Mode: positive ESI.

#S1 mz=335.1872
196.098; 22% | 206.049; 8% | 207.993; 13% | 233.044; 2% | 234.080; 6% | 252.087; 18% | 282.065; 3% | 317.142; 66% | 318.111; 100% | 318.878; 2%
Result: Ion formula C19H28ClN2O+; adduct and structure open. This scan alone may not settle the call. Some main peaks are unassigned, so the spectrum may be mixed. RT = 585 s

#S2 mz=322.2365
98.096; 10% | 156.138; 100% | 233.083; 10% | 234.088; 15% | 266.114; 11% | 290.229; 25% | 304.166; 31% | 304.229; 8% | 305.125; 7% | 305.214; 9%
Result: Likely formula C19H31NO3 ([M+H]+, ion C19H32NO3+). RT = 594 s.
Annotated peaks: 98.096 C6H12N+; 156.138 C9H18NO+

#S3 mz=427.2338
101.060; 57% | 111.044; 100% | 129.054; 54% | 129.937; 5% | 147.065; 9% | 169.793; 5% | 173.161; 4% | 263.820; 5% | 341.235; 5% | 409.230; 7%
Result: By mass alone: 129.054 C6H9O3+, 111.044 C6H7O2+, 101.060 C5H9O2+. Ranked ion formulas (unconfirmed): C22H36ClN2O4+ (score 0.11, explains 60%); C19H41O6P2+ (score 0.08, explains 65%). RT = 596 s

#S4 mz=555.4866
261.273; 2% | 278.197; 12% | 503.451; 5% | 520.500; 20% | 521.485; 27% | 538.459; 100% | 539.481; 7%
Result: [M+H]+ of C36H62N2O2; a weak lead is N-[2-(5-hydroxy-1H-indol-3-yl)ethyl]hexacosanamide, CCCCCCCCCCCCCCCCCCCCCCCCCC(=O)NCCc1c[nH]c2ccc(O)cc12 or something close to it. This scan alone may not settle the call. RT = 606 s.
Ranked candidates for C36H62N2O2 [M+H]+: N-[2-(5-hydroxy-1H-indol-3-yl)ethyl]hexacosanamide, CCCCCCCCCCCCCCCCCCCCCCCCCC(=O)NCCc1c[nH]c2ccc(O)cc12 (0.31); other (0.69)
Annotated peaks: 538.459 C36H60NO2+ (NH3 lost)

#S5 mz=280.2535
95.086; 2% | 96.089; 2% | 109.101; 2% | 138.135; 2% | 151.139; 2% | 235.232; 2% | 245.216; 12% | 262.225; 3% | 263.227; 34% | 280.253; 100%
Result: Precursor loses NH3 to 263.227, H2O + NH3 to 245.216. RT = 607 s

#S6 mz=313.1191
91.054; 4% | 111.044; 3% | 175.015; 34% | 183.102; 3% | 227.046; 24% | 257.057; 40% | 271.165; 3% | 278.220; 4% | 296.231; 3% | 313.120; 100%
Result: Precursor loses C4H8 to 257.057. Ranked ion formulas (unconfirmed): C15H22O5P+ (score 0.58, explains 76%); C16H22ClO4+ (score 0.11, explains 76%). Top candidate: [M+H]+ of C15H21O5P. If C15H22O5P+: peaks explained: 257.057 C11H14O5P+, 227.046 C10H12O4P+, 175.015 C6H8O4P+, 111.044 C6H7O2+, 91.054 C7H7+. RT = 608 s

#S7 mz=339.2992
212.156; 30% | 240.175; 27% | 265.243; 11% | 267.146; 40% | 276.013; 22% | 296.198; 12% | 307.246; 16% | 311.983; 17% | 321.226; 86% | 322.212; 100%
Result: Tentative composition C20H39N2O2+. This scan alone may not settle the call. Some main peaks are unassigned, so the spectrum may be mixed. RT = 613 s

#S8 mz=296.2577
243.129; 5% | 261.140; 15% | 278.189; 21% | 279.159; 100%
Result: Tentative composition C18H34NO2+. Another ion of the same compound would help confirm this. Some main peaks are unassigned, so the spectrum may be mixed. RT = 616 s

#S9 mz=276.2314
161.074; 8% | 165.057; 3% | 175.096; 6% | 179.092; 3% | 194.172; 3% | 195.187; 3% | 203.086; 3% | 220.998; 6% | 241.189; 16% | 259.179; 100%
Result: Ion formula C18H30NO+; adduct and structure open. This scan alone may not settle the call. Some main peaks are unassigned, so the spectrum may be mixed. RT = 618 s

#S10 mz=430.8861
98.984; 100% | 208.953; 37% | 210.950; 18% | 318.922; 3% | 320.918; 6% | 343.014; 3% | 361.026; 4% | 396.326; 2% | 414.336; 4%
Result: Likely inorganic or metal-containing ion. RT = 618 s

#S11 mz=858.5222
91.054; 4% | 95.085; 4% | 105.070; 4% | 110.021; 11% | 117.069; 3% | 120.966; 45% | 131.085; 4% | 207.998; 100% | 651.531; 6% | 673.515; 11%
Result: Likely formula C46H78NO10P ([M+Na]+, ion C46H78NNaO10P+). RT = 624 s.
Annotated peaks: 91.054 C7H7+; 105.070 C8H9+; 110.021 C3H5NNaO2+; 207.998 C3H8NNaO6P+

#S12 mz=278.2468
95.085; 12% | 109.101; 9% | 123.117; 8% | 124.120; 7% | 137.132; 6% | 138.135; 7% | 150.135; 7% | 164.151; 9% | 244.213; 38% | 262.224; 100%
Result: Ion formula C18H32NO+; adduct and structure open. This scan alone may not settle the call. Some main peaks are unassigned, so the spectrum may be mixed. RT = 635 s

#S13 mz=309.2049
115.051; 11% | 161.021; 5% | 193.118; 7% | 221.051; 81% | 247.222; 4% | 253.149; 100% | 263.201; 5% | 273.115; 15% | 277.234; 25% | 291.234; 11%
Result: Ion formula C18H29O4+; adduct and structure open. This scan alone may not settle the call. Some main peaks are unassigned, so the spectrum may be mixed. RT = 637 s

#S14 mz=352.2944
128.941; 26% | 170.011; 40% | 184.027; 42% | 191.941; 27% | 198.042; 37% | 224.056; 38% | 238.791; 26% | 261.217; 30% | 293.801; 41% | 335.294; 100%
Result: Tentative composition C20H38N3O2+. This scan alone may not settle the call. RT = 643 s

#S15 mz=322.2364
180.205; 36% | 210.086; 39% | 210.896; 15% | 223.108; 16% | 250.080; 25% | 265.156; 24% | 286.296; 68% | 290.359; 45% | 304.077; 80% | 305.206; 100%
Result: Tentative composition C19H32NO3+. Some main peaks are unassigned, so the spectrum may be mixed. RT = 661 s

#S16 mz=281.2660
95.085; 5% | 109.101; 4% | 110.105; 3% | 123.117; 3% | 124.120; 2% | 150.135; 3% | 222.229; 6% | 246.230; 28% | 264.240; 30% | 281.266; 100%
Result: Ion formula C18H34NO+; adduct and structure open. What was isolated is the M+1 isotope of that ion. RT = 666 s

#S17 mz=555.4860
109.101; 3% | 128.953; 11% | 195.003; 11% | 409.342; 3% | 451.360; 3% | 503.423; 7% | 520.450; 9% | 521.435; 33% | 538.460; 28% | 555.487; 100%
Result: Tentative composition C36H63N2O2+. Another ion of the same compound would help confirm this. RT = 668 s

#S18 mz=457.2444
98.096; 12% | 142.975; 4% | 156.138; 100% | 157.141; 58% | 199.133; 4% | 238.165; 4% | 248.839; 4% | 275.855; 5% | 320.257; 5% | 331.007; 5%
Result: By mass alone: 156.138 C9H18NO+, 98.096 C6H12N+. RT = 678 s

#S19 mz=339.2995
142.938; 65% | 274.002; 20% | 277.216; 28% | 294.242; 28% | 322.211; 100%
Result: Ion formula C20H39N2O2+; adduct and structure open. This scan alone may not settle the call. RT = 680 s

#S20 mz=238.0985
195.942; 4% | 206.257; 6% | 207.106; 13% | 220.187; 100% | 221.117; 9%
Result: Ion formula C13H17ClNO+; adduct and structure open. This scan alone may not settle the call. Some main peaks are unassigned, so the spectrum may be mixed. RT = 686 s

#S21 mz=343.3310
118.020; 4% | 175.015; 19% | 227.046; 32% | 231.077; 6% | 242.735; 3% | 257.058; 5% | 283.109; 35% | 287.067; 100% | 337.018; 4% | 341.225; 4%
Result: Tentative composition C20H43N2O2+. This scan alone may not settle the call. RT = 687 s

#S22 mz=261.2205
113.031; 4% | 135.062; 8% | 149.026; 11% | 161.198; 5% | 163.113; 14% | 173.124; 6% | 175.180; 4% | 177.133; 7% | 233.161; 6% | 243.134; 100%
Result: Ion formula C18H29O+; adduct and structure open. This scan alone may not settle the call. Some main peaks are unassigned, so the spectrum may be mixed. RT = 698 s

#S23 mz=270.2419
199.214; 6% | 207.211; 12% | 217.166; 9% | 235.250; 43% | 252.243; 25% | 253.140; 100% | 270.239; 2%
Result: Tentative composition C16H32NO2+. Some main peaks are unassigned, so the spectrum may be mixed. RT = 715 s

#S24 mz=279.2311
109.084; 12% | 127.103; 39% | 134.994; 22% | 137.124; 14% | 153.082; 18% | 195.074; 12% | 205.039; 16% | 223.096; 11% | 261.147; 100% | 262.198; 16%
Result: Ion formula C18H31O2+; adduct and structure open. This scan alone may not settle the call. Some main peaks are unassigned, so the spectrum may be mixed. RT = 726 s

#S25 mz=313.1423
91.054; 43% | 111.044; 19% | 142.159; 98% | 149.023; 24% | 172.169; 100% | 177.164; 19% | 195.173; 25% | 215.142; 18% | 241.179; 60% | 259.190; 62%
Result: Tentative composition C19H21O4+. This scan alone may not settle the call. RT = 735 s

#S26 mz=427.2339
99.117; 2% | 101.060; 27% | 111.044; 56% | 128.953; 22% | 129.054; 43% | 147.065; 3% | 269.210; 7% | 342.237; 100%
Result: By mass alone: 129.054 C6H9O3+, 111.044 C6H7O2+, 101.060 C5H9O2+. RT = 754 s

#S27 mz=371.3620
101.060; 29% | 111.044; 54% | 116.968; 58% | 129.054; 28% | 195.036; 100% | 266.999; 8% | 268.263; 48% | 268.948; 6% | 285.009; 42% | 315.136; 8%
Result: Tentative composition C22H47N2O2+. This scan alone may not settle the call. Some main peaks are unassigned, so the spectrum may be mixed. RT = 755 s

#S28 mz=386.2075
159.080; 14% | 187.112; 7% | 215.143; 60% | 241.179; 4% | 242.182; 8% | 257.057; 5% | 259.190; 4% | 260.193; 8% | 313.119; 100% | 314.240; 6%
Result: Ranked ion formulas (unconfirmed): C19H33NO5P+ (score 0.63, explains 66%). If C19H33NO5P+: fragments: 313.119 C15H22O5P+, 257.057 C11H14O5P+, 215.143 C15H19O+, 187.112 C13H15O+, 159.080 C11H11O+. RT = 756 s

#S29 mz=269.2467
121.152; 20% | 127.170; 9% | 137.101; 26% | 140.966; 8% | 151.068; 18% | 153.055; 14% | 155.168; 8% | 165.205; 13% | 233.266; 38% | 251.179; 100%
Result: Ion formula C17H33O2+; adduct and structure open. This scan alone may not settle the call. Some main peaks are unassigned, so the spectrum may be mixed. RT = 762 s

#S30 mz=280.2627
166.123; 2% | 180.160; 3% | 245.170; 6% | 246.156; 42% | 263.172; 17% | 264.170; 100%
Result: Ion formula C18H34NO+; adduct and structure open. This scan alone may not settle the call. Some main peaks are unassigned, so the spectrum may be mixed. RT = 766 s

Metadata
Organism: Mus musculus
MS platform: LTQ Orbitrap Velos
Sample metadata: method: LC-MS/MS lipidomics, positive mode, C18 150 mm; time: 1 days; treatment: wild-type West Nile virus; material: brain cortex; extract: MPLEx chloroform/methanol, lipid phase; strain: C57BL/6J
Study: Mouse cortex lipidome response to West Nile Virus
Keywords: omics, lipidomics, WNV
MassIVE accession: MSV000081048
